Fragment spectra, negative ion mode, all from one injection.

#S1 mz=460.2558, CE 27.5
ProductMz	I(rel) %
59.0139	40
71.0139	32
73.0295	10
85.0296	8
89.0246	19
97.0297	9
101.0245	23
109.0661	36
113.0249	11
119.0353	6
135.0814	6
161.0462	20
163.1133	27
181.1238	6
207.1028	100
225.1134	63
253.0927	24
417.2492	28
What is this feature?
Ranked ion formulas (unconfirmed): C22H38NO9- (100% of fragment height). The first would be C22H39NO9 as [M-H]-. Assuming C22H38NO9-: assigned ions: 417.2492 C21H37O8-, 253.0927 C9H17O8-, 225.1134 C12H17O4-, 207.1028 C12H15O3-, 181.1238 C11H17O2-, 163.1133 C11H15O-, 161.0462 C6H9O5-, 135.0814 C9H11O-, 119.0353 C4H7O4-, 113.0249 C5H5O3-, 109.0661 C7H9O-, 101.0245 C4H5O3-, 97.0297 C5H5O2-, 89.0246 C3H5O3-, 85.0296 C4H5O2-, 73.0295 C3H5O2-, 71.0139 C3H3O2-, 59.0139 C2H3O2-.

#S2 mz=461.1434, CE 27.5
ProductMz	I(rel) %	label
59.0138	43	C2H3O2-
71.0139	41	C3H3O2-
73.0295	7	C3H5O2-
85.0293	8	C4H5O2-
89.0246	37	C3H5O3-
93.0349	9	C6H5O-
99.0085	8	C4H3O3-
101.0244	17	C4H5O3-
113.0245	18	C5H5O3-
119.0349	22	C4H7O4-
178.9504	7
179.0562	24	C6H11O6-
299.0067	7
387.1418	40
401.0601	9
419.0721	17
425.1671	33	C17H29O12- loss of HCl
461.1423	100	C17H30ClO12- (precursor)
What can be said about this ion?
Tentative composition C17H30ClO12-.
Candidates for C17H30O12 [M+Cl]-, with the chance of each: Lentztrehalose C, CC(C)(O)C1COC2C(CO)OC(OC3OC(CO)C(O)C(O)C3O)C(O)C2O1, p=0.17; something else, p=0.83

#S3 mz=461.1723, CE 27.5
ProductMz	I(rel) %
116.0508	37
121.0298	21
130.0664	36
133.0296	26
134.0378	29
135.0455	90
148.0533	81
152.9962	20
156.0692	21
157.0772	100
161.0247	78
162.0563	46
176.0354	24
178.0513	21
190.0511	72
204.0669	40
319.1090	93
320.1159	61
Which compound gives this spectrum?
Ranked ion formulas (unconfirmed): C26H25N2O6- (97% of fragment height). The first would be C26H26N2O6 as [M-H]-. Assuming C26H25N2O6-: main product ions: 320.1159 C16H18NO6-, 319.1090 C19H15N2O3-, 204.0669 C11H10NO3-, 190.0511 C10H8NO3-, 178.0513 C9H8NO3-, 176.0354 C9H6NO3-, 162.0563 C9H8NO2-, 161.0247 C9H5O3-, 157.0772 C10H9N2-, 135.0455 C8H7O2-, 133.0296 C8H5O2-, 130.0664 C9H8N-, 121.0298 C7H5O2-, 116.0508 C8H6N-.

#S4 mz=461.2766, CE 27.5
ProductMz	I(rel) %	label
59.0139	100	C2H3O2-
71.0139	9	C3H3O2-
89.0245	12	C3H5O3-
101.0246	6	C4H5O3-
113.0248	4	C5H5O3-
119.0352	6	C4H7O4-
179.0566	2
207.1028	7	C12H15O3-
225.1141	4	C12H17O4-
247.0983	3
401.2572	3
What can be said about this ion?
Tentative composition C23H41O9-.

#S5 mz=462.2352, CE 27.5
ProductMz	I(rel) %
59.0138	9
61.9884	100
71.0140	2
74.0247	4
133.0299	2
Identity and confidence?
Fragments with one fitting formula: 59.0138 C2H3O2-. Ranked ion formulas (unconfirmed): C21H36NO10- (89% of fragment height); C22H40NO5S2- (89% of fragment height).

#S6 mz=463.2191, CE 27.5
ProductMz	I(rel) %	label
59.0138	13	C2H3O2-
71.0138	6	C3H3O2-
83.0503	6	C5H7O-
89.0246	6	C3H5O3-
101.0246	7	C4H5O3-
151.0042	3
163.1131	4	C11H15O-
165.1286	3
199.1342	7	C11H19O3-
209.1185	100	C12H17O3-
210.1216	7
227.1291	40	C12H19O4-
243.0305	3
253.0931	17	C9H17O8-
255.0301	7
271.0251	17
300.0277	27
301.0351	14
What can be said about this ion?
Likely formula C21H36O11 ([M-H]-, ion C21H35O11-).

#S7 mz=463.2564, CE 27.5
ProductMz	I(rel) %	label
59.0138	86	C2H3O2-
71.0139	22	C3H3O2-
85.0296	7	C4H5O2-
89.0245	20	C3H5O3-
101.0245	16	C4H5O3-
109.0662	5	C7H9O-
113.0247	9	C5H5O3-
119.0352	7	C4H7O4-
199.1337	5	C11H19O3-
207.1028	12	C12H15O3-
208.1066	7
209.1218	8
225.1136	7	C12H17O4-
227.1288	13	C12H19O4-
253.0926	5	C9H17O8-
265.1440	7
300.0271	6
463.2576	100	C22H39O10- (precursor)
Identity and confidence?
Likely formula C22H40O10 ([M-H]-, ion C22H39O10-).

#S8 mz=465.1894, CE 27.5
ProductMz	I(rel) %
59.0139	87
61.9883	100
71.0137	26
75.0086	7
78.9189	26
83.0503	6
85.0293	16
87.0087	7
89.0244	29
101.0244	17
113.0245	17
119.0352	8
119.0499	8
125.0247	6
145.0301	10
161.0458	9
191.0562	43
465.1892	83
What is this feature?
Fragments with one fitting formula: 125.0247 C6H5O3-, 119.0352 C4H7O4-, 113.0245 C5H5O3-, 101.0244 C4H5O3-, 89.0244 C3H5O3-, 87.0087 C3H3O3-, 85.0293 C4H5O2-, 83.0503 C5H7O-, 75.0086 C2H3O3-, 71.0137 C3H3O2-, 59.0139 C2H3O2-. Ranked ion formulas (unconfirmed): C22H29N2O9- (88% of fragment height).

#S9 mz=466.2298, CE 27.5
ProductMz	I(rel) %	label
59.0139	23	C2H3O2-
67.0189	15	C4H3O-
71.0139	32	C3H3O2-
73.0295	10	C3H5O2-
85.0295	15	C4H5O2-
87.0089	23	C3H3O3-
93.0347	100	C6H5O-
101.0244	21	C4H5O3-
111.0453	14	C6H7O2-
113.0247	13	C5H5O3-
134.0376	15	C8H6O2-•
135.0455	13	C8H7O2-
161.0455	11	C6H9O5-
173.0456	63	C7H9O5-
191.0563	11	C7H11O6-
291.1815	64	C14H27O6- loss of C6H9NO5
423.2246	29	C19H35O10- loss of HNCO
449.1450	45
What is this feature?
Tentative composition C20H36NO11-.

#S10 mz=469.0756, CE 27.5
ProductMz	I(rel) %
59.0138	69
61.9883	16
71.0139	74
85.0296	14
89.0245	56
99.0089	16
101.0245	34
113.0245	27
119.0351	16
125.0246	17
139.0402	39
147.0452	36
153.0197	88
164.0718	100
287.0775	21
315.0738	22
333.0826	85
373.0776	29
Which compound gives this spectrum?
Fragments with one fitting formula: 139.0402 C7H7O3-, 125.0246 C6H5O3-, 113.0245 C5H5O3-, 101.0245 C4H5O3-, 99.0089 C4H3O3-, 89.0245 C3H5O3-, 85.0296 C4H5O2-, 71.0139 C3H3O2-, 59.0138 C2H3O2-.

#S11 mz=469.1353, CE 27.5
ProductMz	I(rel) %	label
57.0345	11	C3H5O-
59.0139	35	C2H3O2-
71.0139	22	C3H3O2-
85.0295	16	C4H5O2-
87.0087	10	C3H3O3-
89.0245	13	C3H5O3-
101.0244	17	C4H5O3-
113.0246	43	C5H5O3-
117.0349	25	C8H5O-
119.0505	63	C8H7O-
133.0297	35	C8H5O2-
145.0297	78	C9H5O2-
161.0246	100	C9H5O3-
163.0403	59	C9H7O3-
179.0347	11	C9H7O4-
187.0406	15	C11H7O3-
187.0767	10	C12H11O2-
437.1082	47
What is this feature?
Likely formula C21H26O12 ([M-H]-, ion C21H25O12-).

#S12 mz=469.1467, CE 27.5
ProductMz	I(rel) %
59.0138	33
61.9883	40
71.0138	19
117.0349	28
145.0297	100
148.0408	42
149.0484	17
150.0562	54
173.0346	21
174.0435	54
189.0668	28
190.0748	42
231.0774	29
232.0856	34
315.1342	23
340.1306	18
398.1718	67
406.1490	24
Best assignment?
Fragments with one fitting formula: 71.0138 C3H3O2-, 59.0138 C2H3O2-.

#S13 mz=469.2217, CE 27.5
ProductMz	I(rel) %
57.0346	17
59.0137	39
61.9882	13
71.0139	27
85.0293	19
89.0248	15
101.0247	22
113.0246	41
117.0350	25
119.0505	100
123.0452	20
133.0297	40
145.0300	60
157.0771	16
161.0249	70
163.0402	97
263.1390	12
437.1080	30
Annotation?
Fragments with one fitting formula: 157.0771 C10H9N2-, 123.0452 C7H7O2-, 113.0246 C5H5O3-, 101.0247 C4H5O3-, 89.0248 C3H5O3-, 85.0293 C4H5O2-, 71.0139 C3H3O2-, 59.0137 C2H3O2-, 57.0346 C3H5O-.

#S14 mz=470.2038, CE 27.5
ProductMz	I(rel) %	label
59.0139	100	C2H3O2-
71.0138	50	C3H3O2-
73.0295	25	C3H5O2-
101.0247	30	C4H5O3-
113.0245	33	C5H5O3-
119.0504	42	C8H7O-
123.0451	26	C7H7O2-
133.0297	49	C8H5O2-
135.0455	22	C8H7O2-
145.0294	60	C9H5O2-
146.0334	25
161.0246	89	C9H5O3-
162.0280	29
163.0405	50	C9H7O3-
191.0560	23	C7H11O6-
211.0768	98	C14H11O2-
327.0887	53
438.1122	24
Which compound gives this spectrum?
Tentative composition C22H32NO10-.

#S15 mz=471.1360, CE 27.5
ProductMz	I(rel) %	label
55.0188	21	C3H3O-
59.0137	5	C2H3O2-
71.0138	4	C3H3O2-
85.0296	68	C4H5O2-
89.0244	5	C3H5O3-
99.0089	3
101.0244	4
111.0092	2
113.0245	2
119.0350	2
128.0355	8
129.0196	100	C5H5O4-
135.0454	2
137.0248	2
179.0565	2
341.1090	8	C12H21O11- loss of C5H6O4
What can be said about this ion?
Likely formula C17H28O15 ([M-H]-, ion C17H27O15-).

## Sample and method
Organism listed for the study: Lygodium japonicum
MS platform: Q Exactive
Dataset: Reference metabolome of Lygodium japonicum, several tissues, redundant spectra removed
